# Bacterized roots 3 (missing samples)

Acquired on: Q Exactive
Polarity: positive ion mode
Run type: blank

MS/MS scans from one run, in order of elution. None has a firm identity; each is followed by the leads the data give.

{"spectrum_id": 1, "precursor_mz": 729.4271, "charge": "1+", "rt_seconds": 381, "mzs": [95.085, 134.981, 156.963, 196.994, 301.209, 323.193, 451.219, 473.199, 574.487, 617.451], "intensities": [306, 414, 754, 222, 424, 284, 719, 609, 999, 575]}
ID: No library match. Formula: undetermined. By mass alone: 95.085 C7H11+.

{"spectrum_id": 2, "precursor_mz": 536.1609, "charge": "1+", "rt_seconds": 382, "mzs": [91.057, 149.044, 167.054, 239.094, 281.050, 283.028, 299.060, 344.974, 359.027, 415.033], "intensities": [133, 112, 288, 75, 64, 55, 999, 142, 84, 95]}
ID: Likely siloxane background ion. Confidence 0.95.

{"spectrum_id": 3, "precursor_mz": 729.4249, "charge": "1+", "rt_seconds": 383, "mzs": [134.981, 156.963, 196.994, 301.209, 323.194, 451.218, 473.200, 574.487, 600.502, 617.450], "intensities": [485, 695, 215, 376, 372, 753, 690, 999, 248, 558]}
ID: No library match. Formula: undetermined.

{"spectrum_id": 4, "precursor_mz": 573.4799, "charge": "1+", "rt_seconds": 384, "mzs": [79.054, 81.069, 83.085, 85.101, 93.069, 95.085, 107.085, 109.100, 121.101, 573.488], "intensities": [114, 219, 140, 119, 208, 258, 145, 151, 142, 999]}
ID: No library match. Tentative formulas, best first: C32H65N2O6+ 0.43. By mass alone: 121.101 C9H13+, 109.100 C8H13+, 107.085 C8H11+, 95.085 C7H11+, 93.069 C7H9+, 85.101 C6H13+, 83.085 C6H11+, 81.069 C6H9+, 79.054 C6H7+.

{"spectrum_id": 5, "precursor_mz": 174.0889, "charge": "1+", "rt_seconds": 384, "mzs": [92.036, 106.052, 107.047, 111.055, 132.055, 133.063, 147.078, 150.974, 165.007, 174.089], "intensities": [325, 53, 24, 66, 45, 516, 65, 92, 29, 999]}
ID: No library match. Formula: undetermined. Mass differences fit HCN to 147.078. By mass alone: 132.055 C7H6N3+.

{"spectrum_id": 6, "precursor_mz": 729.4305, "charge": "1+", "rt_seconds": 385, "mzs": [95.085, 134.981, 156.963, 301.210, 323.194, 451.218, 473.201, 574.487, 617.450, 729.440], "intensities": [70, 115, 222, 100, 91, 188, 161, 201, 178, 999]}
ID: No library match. Formula: undetermined. By mass alone: 95.085 C7H11+.

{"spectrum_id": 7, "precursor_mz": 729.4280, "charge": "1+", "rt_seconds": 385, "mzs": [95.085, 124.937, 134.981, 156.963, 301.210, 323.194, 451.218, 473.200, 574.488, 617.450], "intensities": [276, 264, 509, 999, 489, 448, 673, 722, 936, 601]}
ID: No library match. Formula: undetermined. By mass alone: 95.085 C7H11+.

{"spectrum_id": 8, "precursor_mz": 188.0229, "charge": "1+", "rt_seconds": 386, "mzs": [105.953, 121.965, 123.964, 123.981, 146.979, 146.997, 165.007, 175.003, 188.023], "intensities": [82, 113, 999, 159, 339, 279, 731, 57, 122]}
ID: Reads as iron adduct ion (FeC5H12N2O2+). Confidence 0.81.

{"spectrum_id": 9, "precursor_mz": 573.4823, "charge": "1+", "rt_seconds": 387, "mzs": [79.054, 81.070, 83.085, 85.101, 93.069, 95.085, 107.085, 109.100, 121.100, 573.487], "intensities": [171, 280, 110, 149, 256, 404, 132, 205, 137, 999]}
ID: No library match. Formula: undetermined. By mass alone: 121.100 C9H13+, 109.100 C8H13+, 107.085 C8H11+, 95.085 C7H11+, 93.069 C7H9+, 85.101 C6H13+, 83.085 C6H11+, 81.070 C6H9+, 79.054 C6H7+.

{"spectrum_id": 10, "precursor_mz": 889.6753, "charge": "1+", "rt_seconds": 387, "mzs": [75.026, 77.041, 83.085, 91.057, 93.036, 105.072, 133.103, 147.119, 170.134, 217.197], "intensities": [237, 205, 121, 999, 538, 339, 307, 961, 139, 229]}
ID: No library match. Formula: undetermined. By mass alone: 83.085 C6H11+.

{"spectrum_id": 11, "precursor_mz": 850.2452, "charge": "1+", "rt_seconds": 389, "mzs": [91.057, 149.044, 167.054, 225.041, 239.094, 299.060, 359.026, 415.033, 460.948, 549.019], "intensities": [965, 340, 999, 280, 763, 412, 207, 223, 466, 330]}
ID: Likely siloxane background ion. Confidence 0.95.

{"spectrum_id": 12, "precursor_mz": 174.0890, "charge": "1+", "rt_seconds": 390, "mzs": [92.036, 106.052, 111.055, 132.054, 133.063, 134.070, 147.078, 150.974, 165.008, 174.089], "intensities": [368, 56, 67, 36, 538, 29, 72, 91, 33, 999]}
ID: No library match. Formula: undetermined. Mass differences fit HCN to 147.078. By mass alone: 134.070 C7H8N3+, 132.054 C7H6N3+.

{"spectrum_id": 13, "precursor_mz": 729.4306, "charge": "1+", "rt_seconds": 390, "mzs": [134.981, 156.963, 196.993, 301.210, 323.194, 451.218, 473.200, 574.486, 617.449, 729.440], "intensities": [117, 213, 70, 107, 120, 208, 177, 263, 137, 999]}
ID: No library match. Formula: undetermined.

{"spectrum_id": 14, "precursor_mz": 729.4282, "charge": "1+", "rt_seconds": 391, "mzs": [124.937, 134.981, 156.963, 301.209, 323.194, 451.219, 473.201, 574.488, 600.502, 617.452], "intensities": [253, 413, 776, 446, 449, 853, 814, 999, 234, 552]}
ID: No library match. Formula: undetermined.

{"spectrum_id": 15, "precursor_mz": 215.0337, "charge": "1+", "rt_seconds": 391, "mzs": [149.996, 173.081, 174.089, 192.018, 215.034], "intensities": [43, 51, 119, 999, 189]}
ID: Reads as iron adduct ion (FeC6H13N3O2+). Confidence 0.63.

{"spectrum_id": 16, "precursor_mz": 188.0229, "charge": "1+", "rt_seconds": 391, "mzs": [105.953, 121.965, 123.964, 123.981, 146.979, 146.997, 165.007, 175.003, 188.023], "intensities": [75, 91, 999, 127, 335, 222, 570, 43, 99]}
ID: Reads as iron adduct ion (FeC5H12N2O2+). Confidence 0.81.

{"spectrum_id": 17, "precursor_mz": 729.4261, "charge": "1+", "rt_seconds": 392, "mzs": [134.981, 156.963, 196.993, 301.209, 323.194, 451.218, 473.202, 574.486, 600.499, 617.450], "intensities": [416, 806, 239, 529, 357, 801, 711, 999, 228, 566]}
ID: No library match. Formula: undetermined.

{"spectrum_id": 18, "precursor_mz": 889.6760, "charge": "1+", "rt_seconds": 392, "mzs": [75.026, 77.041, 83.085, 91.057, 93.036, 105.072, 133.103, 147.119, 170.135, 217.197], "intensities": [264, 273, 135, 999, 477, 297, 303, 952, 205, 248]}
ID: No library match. Formula: undetermined. By mass alone: 83.085 C6H11+.

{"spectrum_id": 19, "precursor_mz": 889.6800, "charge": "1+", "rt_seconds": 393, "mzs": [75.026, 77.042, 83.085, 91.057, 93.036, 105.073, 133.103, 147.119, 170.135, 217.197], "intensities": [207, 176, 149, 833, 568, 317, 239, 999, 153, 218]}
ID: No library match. Formula: undetermined. By mass alone: 83.085 C6H11+.

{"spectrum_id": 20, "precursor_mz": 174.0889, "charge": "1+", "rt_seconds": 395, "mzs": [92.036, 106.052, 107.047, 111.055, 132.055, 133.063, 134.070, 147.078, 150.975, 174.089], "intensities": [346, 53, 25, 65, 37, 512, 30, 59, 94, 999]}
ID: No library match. Formula: undetermined. Mass differences fit HCN to 147.078. By mass alone: 134.070 C7H8N3+, 132.055 C7H6N3+.

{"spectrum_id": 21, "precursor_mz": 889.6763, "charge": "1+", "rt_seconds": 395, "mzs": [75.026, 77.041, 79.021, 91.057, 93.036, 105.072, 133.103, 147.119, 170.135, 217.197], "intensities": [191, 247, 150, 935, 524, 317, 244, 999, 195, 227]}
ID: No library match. Formula: undetermined.

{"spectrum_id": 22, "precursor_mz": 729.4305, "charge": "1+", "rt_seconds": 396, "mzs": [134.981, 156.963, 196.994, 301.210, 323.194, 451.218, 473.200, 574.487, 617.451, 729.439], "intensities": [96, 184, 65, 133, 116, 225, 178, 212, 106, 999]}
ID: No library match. Formula: undetermined.

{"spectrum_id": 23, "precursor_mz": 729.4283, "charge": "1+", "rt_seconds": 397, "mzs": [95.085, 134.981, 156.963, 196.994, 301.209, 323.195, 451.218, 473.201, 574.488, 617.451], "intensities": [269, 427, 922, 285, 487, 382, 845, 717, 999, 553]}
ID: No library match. Formula: undetermined. By mass alone: 95.085 C7H11+.

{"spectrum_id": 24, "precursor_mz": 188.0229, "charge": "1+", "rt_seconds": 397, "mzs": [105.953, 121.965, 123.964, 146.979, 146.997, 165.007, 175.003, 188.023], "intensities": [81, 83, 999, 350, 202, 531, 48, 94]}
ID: Reads as iron adduct ion (FeC5H12N2O2+). Confidence 0.81.

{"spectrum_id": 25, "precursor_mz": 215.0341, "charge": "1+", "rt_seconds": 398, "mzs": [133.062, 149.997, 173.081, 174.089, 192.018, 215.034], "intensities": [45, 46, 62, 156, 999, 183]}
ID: Reads as iron adduct ion (FeC6H13N3O2+). Confidence 0.63.

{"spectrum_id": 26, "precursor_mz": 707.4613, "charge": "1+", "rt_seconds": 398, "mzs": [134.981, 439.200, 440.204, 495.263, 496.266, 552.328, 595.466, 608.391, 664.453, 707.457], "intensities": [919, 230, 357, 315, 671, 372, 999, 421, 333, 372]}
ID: Best ion formula, uncertain: C40H68O8P+. This ion alone may not settle the call. Some main peaks are unassigned, so the spectrum may be mixed.

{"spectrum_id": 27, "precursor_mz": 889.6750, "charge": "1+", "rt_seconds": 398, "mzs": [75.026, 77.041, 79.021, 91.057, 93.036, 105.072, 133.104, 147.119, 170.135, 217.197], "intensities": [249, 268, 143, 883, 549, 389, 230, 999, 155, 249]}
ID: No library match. Formula: undetermined.

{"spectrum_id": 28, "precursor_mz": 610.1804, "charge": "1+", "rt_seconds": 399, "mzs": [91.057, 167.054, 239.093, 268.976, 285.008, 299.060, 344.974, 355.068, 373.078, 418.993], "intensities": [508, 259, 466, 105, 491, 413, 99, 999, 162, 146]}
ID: Likely siloxane background ion. Confidence 0.95.

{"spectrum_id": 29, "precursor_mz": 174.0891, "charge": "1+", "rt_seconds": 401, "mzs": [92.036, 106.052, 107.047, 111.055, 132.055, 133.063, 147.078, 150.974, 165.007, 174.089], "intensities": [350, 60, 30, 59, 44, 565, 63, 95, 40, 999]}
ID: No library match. Formula: undetermined. Mass differences fit HCN to 147.078. By mass alone: 132.055 C7H6N3+.

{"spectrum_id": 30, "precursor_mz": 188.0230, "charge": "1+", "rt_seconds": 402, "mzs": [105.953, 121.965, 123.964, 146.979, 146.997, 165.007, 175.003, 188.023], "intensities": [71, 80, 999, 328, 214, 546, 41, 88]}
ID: Reads as iron adduct ion (FeC5H12N2O2+). Confidence 0.81.

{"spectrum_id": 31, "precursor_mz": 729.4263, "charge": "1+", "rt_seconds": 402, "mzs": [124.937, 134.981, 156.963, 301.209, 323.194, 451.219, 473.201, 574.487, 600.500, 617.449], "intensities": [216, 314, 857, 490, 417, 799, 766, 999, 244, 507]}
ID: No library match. Formula: undetermined.

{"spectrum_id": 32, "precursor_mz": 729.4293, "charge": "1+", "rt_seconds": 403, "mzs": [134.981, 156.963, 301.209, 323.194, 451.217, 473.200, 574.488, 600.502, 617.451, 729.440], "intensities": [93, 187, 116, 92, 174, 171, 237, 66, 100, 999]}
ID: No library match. Formula: undetermined.

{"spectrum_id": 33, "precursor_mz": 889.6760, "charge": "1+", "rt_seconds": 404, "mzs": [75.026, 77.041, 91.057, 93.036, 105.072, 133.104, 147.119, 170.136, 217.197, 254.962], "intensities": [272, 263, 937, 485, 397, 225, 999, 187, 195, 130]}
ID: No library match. Formula: undetermined.

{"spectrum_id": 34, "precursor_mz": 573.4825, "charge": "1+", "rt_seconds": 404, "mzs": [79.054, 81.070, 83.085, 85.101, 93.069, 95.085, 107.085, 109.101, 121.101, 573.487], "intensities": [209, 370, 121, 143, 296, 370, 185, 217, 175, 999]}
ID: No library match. Tentative formulas, best first: C37H65O4+ 0.37. By mass alone: 121.101 C9H13+, 109.101 C8H13+, 107.085 C8H11+, 95.085 C7H11+, 93.069 C7H9+, 85.101 C6H13+, 83.085 C6H11+, 81.070 C6H9+.
